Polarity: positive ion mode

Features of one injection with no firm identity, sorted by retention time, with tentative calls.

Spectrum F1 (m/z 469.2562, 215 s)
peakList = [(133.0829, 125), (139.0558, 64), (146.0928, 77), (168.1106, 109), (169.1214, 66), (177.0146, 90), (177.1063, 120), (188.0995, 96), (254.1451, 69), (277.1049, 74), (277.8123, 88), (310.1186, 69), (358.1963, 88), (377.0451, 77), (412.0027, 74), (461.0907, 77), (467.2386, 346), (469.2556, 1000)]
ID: Best ion formula, uncertain: C26H38NaO6+. This ion alone may not settle the call.

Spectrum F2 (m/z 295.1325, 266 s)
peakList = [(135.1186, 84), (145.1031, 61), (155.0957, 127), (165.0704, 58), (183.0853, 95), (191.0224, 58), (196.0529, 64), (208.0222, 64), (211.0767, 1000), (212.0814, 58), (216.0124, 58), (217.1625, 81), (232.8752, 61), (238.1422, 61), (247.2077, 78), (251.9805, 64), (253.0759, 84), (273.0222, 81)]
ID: Best ion formula, uncertain: C19H19O3+. This scan alone may not settle the call.

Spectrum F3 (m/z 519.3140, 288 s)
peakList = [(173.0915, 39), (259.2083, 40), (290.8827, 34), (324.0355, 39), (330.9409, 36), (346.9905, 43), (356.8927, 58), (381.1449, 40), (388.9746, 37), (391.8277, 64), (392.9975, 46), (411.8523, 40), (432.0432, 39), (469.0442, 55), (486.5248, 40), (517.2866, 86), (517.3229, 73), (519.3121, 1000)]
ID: Best ion formula, uncertain: C24H48NaO10+. This ion alone may not settle the call.
